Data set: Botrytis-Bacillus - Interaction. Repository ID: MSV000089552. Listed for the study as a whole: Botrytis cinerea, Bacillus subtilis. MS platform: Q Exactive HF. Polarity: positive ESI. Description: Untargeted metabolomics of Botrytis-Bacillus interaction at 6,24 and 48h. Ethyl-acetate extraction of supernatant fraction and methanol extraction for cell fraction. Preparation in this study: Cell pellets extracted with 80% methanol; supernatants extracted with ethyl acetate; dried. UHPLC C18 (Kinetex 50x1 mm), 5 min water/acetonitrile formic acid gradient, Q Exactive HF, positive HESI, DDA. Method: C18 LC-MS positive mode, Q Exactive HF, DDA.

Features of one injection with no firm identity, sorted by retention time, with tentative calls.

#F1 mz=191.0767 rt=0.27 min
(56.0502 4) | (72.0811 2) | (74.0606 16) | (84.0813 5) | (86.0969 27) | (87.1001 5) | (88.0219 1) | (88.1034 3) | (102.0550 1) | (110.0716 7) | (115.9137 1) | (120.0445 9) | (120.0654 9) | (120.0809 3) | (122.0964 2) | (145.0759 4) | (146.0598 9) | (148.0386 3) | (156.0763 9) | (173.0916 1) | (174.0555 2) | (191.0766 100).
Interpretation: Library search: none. No confident formula. Low-mass fragments fit 120.0809 C8H10N+, 120.0654 C4H10NO3+.

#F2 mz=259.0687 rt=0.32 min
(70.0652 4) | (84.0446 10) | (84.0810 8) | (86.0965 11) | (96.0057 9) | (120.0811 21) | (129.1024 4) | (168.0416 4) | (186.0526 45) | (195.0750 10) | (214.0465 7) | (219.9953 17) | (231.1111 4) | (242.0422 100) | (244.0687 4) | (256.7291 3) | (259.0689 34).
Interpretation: Likely Formylkynurenine, NC(CC(=O)c1ccccc1NC=O)C(=O)O (C11H12N2O4, [M+Na]+). This ion alone may not settle the call. Confidence 0.87.
Annotated peaks: 259.0689 = precursor | 242.0422 = C11H9NNaO4+ loss of NH3 | 186.0526 = C9H9NNaO2+ loss of C2H3NO2 | 168.0416 = C9H7NNaO+ loss of C2H5NO3 | 120.0811 = C8H10N+ | 96.0057 = C2H3NNaO2+ | 84.0810 = C5H10N+ | 84.0446 = C4H6NO+

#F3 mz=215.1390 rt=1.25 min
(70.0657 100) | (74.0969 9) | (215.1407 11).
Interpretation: [M+H]+ of C10H18N2O3; probably H-Pro-Val-OH, CC(C)C(NC(=O)C1CCCN1)C(=O)O or a near isomer. Class: Carboxylic acids and derivatives. Confidence 0.76.
Ranked candidates for C10H18N2O3 [M+H]+: H-Pro-Val-OH, CC(C)C(NC(=O)C1CCCN1)C(=O)O, p=0.76 | not listed, p=0.24
Annotated peaks: 215.1407 = precursor | 74.0969 = C4H12N+ | 70.0657 = C4H8N+

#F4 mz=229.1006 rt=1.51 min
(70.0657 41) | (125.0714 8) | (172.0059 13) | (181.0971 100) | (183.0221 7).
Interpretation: [M+H]+ of C10H16N2O2S; a weak lead is cyclo(methionylpropyl), CSCCC1NC(=O)C2CCCN2C1=O or something close to it. Confidence 0.57.
Ranked candidates for C10H16N2O2S [M+H]+: cyclo(methionylpropyl), CSCCC1NC(=O)C2CCCN2C1=O, p=0.57 | not listed, p=0.43
Annotated peaks: 181.0971 = C9H13N2O2+ loss of CH4S | 125.0714 = C6H9N2O+ | 70.0657 = C4H8N+

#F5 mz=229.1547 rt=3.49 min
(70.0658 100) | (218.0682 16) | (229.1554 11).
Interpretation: Likely formula C11H20N2O3 ([M+H]+, ion C11H21N2O3+). Confidence 0.71.
Ranked candidates for C11H20N2O3 [M+H]+: Pro-ile, CCC(C)C(NC(=O)C1CCCN1)C(=O)O, p=0.11 | not listed, p=0.89
Annotated peaks: 229.1554 = precursor | 70.0658 = C4H8N+

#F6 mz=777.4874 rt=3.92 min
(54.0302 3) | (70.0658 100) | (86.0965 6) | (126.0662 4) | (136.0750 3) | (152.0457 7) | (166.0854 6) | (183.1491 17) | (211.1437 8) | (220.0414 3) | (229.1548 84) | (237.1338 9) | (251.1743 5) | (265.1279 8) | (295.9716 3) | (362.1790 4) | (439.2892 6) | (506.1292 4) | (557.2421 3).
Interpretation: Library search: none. No confident formula. Low-mass fragments fit 152.0457 C6H6N3O2+, 86.0965 C5H12N+.

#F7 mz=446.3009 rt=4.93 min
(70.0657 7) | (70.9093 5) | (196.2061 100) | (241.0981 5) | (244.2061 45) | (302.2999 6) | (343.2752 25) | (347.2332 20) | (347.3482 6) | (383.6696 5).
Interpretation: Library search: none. Ranked ion formulas (unconfirmed): C25H40N3O4+ 0.75. If right, neutral C25H39N3O4, [M+H]+. Under C25H40N3O4+: assigned ions: 347.2332 C20H31N2O3+, 343.2752 C22H35N2O+, 244.2061 C17H26N+, 241.0981 C14H13N2O2+, 196.2061 C13H26N+, 70.0657 C4H8N+.

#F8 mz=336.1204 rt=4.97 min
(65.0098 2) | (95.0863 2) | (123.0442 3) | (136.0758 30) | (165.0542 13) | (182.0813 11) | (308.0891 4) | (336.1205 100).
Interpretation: Likely Coumarin 314, CCOC(=O)c1cc2cc3c4c(c2oc1=O)CCCN4CCC3 (C18H19NO4, [M+Na]+). This ion alone may not settle the call. Confidence 0.82.
Annotated peaks: 336.1205 = precursor | 308.0891 = C16H15NNaO4+ loss of C2H4 | 182.0813 = C9H12NO3+ | 165.0542 = C9H9O3+ | 136.0758 = C8H10NO+ | 123.0442 = C7H7O2+ | 95.0863 = C7H11+

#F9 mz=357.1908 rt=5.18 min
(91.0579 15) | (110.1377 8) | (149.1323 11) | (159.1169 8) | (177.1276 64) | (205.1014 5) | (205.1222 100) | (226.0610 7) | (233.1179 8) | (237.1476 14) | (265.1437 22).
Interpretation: Likely formula C18H28O7 ([M+H]+, ion C18H29O7+). Confidence 0.84.
Annotated peaks: 265.1437 = C15H21O4+ loss of C3H8O3 | 205.1222 = C13H17O2+ | 177.1276 = C12H17O+ | 159.1169 = C12H15+ | 149.1323 = C11H17+

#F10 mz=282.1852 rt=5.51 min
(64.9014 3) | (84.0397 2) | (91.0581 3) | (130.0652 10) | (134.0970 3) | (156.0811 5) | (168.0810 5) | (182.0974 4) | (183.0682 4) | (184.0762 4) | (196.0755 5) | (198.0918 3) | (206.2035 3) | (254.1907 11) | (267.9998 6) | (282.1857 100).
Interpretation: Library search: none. No confident formula. Mass differences fit CO to 254.1907. Low-mass fragments fit 156.0811 C11H10N+, 134.0970 C9H12N+, 130.0652 C9H8N+.

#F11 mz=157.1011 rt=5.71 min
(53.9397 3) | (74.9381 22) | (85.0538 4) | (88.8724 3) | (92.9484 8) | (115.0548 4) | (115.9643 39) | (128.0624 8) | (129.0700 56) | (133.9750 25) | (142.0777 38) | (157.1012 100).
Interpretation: Best ion formula, uncertain: C12H13+. Confidence 0.57.
Annotated peaks: 157.1012 = precursor | 142.0777 = C11H10+• | 129.0700 = C10H9+ loss of C2H4 | 128.0624 = C10H8+• | 115.0548 = C9H7+ loss of C3H6

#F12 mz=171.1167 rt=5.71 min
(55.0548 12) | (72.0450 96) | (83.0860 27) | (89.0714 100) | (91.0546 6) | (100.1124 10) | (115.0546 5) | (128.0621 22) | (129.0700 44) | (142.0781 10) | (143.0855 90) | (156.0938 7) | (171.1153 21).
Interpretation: Ion formula C13H15+; adduct and structure open. Confidence 0.98.
Annotated peaks: 171.1153 = precursor | 143.0855 = C11H11+ loss of C2H4 | 129.0700 = C10H9+ loss of C3H6 | 128.0621 = C10H8+• | 115.0546 = C9H7+ loss of C4H8 | 91.0546 = C7H7+ loss of C6H8 | 83.0860 = C6H11+ loss of C7H4 | 55.0548 = C4H7+

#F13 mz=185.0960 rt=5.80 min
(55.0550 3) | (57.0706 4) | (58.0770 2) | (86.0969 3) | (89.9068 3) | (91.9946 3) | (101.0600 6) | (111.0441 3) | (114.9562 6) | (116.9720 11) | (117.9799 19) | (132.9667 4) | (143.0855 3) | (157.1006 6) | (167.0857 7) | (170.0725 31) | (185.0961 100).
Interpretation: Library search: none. No confident formula. Mass differences fit H2O to 167.0857, CO to 157.1006. Low-mass fragments fit 143.0855 C11H11+.

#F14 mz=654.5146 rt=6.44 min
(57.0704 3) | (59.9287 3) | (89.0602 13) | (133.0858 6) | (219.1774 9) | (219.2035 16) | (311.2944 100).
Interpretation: [M+NH4]+ of C34H68O10; a weak lead is CCCCCCCCCCCCCCCCCC(=O)OCCOCCOCCOCCOCCOCCOCCOCCO or something close to it. Class: Fatty Acyls. Confidence 0.66.
Ranked candidates for C34H68O10 [M+NH4]+: CCCCCCCCCCCCCCCCCC(=O)OCCOCCOCCOCCOCCOCCOCCOCCO, p=0.66 | CC(C)CCCCCCCCCCCCCCC(=O)OCCOCCOCCOCCOCCOCCOCCOCCO, p=0.04 | not listed, p=0.30
Annotated peaks: 311.2944 = C20H39O2+

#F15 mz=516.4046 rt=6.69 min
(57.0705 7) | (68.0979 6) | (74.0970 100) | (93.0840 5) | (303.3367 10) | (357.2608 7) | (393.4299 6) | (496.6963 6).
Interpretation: Best ion formula, uncertain: C32H54NO4+. Confidence 0.71.
Annotated peaks: 74.0970 = C4H12N+ | 57.0705 = C4H9+
